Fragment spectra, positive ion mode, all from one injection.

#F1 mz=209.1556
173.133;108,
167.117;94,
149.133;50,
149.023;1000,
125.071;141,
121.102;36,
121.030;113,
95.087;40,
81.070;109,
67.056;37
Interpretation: Low-mass fragments fit 81.070 C6H9+. Formula: undetermined. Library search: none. RT = 3.0 min

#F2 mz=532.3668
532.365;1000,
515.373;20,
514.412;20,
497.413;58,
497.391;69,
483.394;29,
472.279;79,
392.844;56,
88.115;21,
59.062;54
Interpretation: Formula: undetermined. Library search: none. RT = 3.9 min

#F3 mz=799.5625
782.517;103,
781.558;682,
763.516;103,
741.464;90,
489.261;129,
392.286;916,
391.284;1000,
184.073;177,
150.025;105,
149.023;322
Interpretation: Tentatively the lipid PC 36:4;O (C44H80NO9P, [M+H]+). The selected precursor is its M+1 isotope peak. RT = 4.5 min

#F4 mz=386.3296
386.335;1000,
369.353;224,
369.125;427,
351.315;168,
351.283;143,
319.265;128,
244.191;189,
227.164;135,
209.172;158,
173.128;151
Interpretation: Formula: undetermined. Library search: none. RT = 3.1 min

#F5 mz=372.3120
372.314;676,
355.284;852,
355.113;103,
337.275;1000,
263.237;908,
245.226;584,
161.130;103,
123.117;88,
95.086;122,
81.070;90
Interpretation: Mass differences fit NH3 to 355.284, H2O + NH3 to 337.275. Formula candidates: C21H42NO4+ (score 0.81, explains 67%). Assuming C21H42NO4+: peaks explained: 355.284 C21H39O4+, 337.275 C21H37O3+, 263.237 C18H31O+, 245.226 C18H29+, 123.117 C9H15+, 95.086 C7H11+, 81.070 C6H9+. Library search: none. RT = 2.2 min

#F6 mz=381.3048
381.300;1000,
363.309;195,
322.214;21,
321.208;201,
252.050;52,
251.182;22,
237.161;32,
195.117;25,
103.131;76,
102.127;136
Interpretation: Low-mass fragments fit 102.127 C6H16N+. Formula: undetermined. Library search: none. RT = 2.3 min

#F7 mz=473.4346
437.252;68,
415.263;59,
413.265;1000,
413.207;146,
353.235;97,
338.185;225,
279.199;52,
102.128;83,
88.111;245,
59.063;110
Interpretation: Low-mass fragments fit 102.128 C6H16N+, 88.111 C5H14N+. Formula: undetermined. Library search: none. RT = 3.3 min

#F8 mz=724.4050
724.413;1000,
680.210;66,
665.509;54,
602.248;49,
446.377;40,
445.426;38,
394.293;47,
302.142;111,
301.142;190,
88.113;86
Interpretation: Low-mass fragments fit 88.113 C5H14N+. Formula candidates: C34H63NO13P+ (score 0.10, explains 60%). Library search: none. RT = 2.7 min

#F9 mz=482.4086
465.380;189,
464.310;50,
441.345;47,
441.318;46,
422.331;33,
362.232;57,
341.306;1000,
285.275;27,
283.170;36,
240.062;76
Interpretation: Mass differences fit NH3 to 465.380. Formula candidates: C31H52N3O+ (score 0.59, explains 34%). The first would be C31H51N3O as [M+H]+. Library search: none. RT = 2.2 min

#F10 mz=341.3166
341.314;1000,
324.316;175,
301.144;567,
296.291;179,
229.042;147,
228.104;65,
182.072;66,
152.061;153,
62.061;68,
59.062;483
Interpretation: Formula: undetermined. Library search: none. RT = 3.0 min

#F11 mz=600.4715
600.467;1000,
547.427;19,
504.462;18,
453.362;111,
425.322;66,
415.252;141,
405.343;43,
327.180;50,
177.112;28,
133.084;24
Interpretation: The ion is C30H66NO10+. A better scan would help confirm this. RT = 4.2 min

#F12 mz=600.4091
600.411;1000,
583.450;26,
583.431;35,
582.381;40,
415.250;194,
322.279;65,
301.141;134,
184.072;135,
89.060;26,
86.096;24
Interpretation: Low-mass fragments fit 89.060 C4H9O2+, 86.096 C5H12N+. Formula: undetermined. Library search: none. RT = 2.4 min

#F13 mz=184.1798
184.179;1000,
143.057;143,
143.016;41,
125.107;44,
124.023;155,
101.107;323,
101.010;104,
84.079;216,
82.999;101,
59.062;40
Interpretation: Ion formula probably C10H22N3+. This spectrum alone may not be enough to confirm it. RT = 3.9 min

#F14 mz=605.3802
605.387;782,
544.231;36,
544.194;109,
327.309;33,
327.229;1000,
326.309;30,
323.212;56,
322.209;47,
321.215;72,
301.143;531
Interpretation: Formula candidates: C33H53N2O8+ (score 0.09, explains 68%). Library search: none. RT = 2.5 min

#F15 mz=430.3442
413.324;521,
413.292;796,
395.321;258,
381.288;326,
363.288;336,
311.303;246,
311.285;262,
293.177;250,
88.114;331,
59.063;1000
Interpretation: Formula: undetermined. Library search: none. RT = 1.9 min

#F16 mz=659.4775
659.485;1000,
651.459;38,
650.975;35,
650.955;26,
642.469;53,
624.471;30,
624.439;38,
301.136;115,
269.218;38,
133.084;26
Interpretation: Mass differences fit H2O + NH3 to 624.439. Formula: undetermined. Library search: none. RT = 3.5 min

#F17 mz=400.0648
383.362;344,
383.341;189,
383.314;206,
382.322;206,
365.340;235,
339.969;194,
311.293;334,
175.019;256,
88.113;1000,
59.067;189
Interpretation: Low-mass fragments fit 88.113 C5H14N+. Formula: undetermined. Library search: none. RT = 3.7 min

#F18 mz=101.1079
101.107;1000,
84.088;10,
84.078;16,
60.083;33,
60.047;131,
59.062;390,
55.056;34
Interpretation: The ion is C5H13N2+. A better scan would help confirm this. RT = 2.5 min

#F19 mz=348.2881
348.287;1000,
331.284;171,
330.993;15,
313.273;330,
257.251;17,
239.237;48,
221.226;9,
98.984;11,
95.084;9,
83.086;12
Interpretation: Ion formula probably C20H39NNaO2+. Another ion of the same compound would help confirm this. RT = 2.5 min.
Fragment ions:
348.287 = precursor
239.237 = C16H31O+ (loss of C4H8NNaO)

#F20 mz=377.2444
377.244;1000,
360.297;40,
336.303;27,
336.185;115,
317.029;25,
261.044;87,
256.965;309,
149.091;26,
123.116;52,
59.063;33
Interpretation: Low-mass fragments fit 149.091 C5H13N2O3+. Formula: undetermined. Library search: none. RT = 2.6 min

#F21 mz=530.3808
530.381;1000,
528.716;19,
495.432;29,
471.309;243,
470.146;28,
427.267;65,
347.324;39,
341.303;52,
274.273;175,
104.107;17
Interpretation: Mass differences fit C3H9N to 471.309. Low-mass fragments fit 104.107 C5H14NO+. Formula: undetermined. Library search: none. RT = 2.3 min

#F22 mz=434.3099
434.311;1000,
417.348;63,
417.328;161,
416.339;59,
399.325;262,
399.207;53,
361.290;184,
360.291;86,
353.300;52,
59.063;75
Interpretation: Formula: undetermined. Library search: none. RT = 2.3 min

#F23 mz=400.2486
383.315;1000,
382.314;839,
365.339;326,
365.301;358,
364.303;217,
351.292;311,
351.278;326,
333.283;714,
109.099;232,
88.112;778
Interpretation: Low-mass fragments fit 88.112 C5H14N+. Formula: undetermined. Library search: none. RT = 2.7 min

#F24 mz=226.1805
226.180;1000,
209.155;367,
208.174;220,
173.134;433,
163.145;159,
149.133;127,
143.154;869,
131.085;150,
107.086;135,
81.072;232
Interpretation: The ion is C13H24NO2+. A better scan would help confirm this. RT = 3.0 min

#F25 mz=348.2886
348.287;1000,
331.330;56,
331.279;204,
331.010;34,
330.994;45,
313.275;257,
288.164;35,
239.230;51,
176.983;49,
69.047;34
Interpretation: Formula: undetermined. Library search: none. RT = 3.0 min

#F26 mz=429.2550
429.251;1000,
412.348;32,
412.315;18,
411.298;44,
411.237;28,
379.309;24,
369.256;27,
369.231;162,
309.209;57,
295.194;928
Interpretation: Formula candidates: C28H33N2O2+ (score 0.11, explains 59%). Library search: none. RT = 2.6 min

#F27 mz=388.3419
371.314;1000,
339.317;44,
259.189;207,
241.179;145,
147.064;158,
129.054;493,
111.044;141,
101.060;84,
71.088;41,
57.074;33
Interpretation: [M+NH4]+ of C22H42O4, probably Di(2-ethylhexyl) adipate, CCCCC(CC)COC(=O)CCCCC(=O)OCC(CC)CCCC. Likely class: Fatty Acyls. RT = 4.2 min.
Fragment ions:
371.314 = C22H43O4+ (loss of NH3)
259.189 = C14H27O4+ (loss of C8H19N)
147.064 = C6H11O4+
129.054 = C6H9O3+
111.044 = C6H7O2+
101.060 = C5H9O2+
Chance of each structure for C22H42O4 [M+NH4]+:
Di(2-ethylhexyl) adipate, CCCCC(CC)COC(=O)CCCCC(=O)OCC(CC)CCCC 0.85
Dioctyl adipate, CCCCCCCCOC(=O)CCCCC(=O)OCCCCCCCC 0.07
other 0.08

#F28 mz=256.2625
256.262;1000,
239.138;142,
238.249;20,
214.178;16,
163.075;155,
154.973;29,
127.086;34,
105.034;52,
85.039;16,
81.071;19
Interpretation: Formula: undetermined. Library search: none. RT = 2.0 min

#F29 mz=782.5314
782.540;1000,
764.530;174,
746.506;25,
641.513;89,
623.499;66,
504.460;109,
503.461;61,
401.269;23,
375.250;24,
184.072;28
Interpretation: Mass differences fit 2 H2O to 746.506, C2H8NO4P to 641.513. Formula: undetermined. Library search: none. RT = 4.4 min

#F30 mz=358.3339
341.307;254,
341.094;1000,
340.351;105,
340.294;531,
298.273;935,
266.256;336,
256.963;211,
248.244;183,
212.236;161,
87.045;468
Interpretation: Mass differences fit NH3 to 341.307. Low-mass fragments fit 87.045 C4H7O2+. Formula: undetermined. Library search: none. RT = 2.8 min

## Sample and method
Source: Mus musculus
Study design: Macrophages from wild type and RAGE knockout mice were left untreated or exposed to BSA control, palmitate plus oleate, or conditioned media from adipocytes treated with BSA or palmitate plus oleate. The study examines how fatty acids and genotype affect macrophage lipid levels, with 4 replicates per group.
Run details: material: macrophages; genotype: RAGE knockout; method: QTOF positive mode; treatment: adipocyte conditioned medium, BSA
Data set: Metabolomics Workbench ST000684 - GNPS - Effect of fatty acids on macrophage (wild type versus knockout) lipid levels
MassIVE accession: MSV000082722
